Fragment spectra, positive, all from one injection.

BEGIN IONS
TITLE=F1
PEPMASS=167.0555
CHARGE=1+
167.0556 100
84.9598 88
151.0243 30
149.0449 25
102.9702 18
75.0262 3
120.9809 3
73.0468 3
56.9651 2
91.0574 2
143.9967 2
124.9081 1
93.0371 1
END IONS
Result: Precursor loses H2O to 149.0449. No confident formula. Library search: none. RT = 13.9 min

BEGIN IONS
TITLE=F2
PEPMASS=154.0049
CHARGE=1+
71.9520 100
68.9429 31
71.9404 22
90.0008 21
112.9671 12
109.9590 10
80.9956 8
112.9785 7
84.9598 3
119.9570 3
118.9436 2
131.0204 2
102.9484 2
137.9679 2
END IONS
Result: Reads as inorganic or metal-containing ion. RT = 23.2 min

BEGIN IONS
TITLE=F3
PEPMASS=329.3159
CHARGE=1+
268.2637 100 C17H34NO+ (loss of C2H7NO)
329.3166 88 C19H41N2O2+ precursor
57.0704 16 C4H9+
71.0859 14 C5H11+
85.1013 5 C6H13+
58.0655 4
113.1043 3
202.2263 3
304.8012 3
146.1060 3
132.1457 3
END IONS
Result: [M+H]+ of C19H40N2O2; probably N,N-dimethyl-3-(tetradecanoylamino)propan-1-amine oxide, CCCCCCCCCCCCCC(=O)NCCC[N+](C)(C)[O-] or a near isomer. RT = 17.5 min.
Candidates for C19H40N2O2 [M+H]+, with the chance of each: N,N-dimethyl-3-(tetradecanoylamino)propan-1-amine oxide, CCCCCCCCCCCCCC(=O)NCCC[N+](C)(C)[O-]: 77%; other: 23%

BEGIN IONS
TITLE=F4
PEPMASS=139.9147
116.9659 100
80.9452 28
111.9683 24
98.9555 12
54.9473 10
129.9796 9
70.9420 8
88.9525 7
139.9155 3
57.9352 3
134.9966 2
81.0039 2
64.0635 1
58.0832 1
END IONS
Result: Reads as inorganic or metal-containing ion. RT = 1.6 min

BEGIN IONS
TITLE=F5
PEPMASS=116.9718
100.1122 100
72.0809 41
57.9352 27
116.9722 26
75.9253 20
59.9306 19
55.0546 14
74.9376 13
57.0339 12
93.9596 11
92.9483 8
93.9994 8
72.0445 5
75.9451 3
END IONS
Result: No confident formula. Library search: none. RT = 23.2 min

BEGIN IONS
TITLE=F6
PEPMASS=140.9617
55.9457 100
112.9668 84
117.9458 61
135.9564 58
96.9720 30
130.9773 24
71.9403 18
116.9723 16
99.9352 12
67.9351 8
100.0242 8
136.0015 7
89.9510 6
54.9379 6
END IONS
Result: Reads as inorganic or metal-containing ion. RT = 1.5 min

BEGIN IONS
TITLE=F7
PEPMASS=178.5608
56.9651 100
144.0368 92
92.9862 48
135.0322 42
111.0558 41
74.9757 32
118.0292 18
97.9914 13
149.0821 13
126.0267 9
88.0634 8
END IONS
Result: No confident formula. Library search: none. RT = 7.1 min

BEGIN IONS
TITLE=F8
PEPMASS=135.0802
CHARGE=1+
107.0856 100 C8H11+ (loss of CO)
91.0544 25 C7H7+ (loss of C2H4O)
105.0698 14 C8H9+ (loss of CH2O)
135.0810 12 C9H11O+ precursor
119.0607 10
109.0651 3
116.0656 2
60.0041 2
52.0356 2
72.0387 2
61.9567 2
END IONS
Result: C9H11O+; most likely C9H10O as [M+H]+. No structure assigned. RT = 17.9 min.
Candidates for C9H10O [M+H]+, with the chance of each: 3,4-Dimethylbenzaldehyde, Cc1ccc(C=O)cc1C: 15%; 2,4-Dimethylbenzaldehyde, Cc1ccc(C=O)c(C)c1: 7%; 3,5-Dimethylbenzaldehyde, Cc1cc(C)cc(C=O)c1: 4%; other: 74%

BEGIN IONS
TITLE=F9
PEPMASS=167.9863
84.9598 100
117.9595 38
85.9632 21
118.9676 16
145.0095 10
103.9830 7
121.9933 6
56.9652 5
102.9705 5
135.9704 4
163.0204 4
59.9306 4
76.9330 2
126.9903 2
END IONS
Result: Reads as inorganic or metal-containing ion. RT = 23.2 min

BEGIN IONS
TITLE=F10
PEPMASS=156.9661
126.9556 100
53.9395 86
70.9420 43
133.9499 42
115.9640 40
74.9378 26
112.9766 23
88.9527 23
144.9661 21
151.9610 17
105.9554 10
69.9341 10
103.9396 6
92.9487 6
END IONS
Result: Reads as inorganic or metal-containing ion. RT = 0.5 min

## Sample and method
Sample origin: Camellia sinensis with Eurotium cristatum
Setting: 27 C fermentation temperature
Time: day 3
Medium: 29% initial moisture
Title: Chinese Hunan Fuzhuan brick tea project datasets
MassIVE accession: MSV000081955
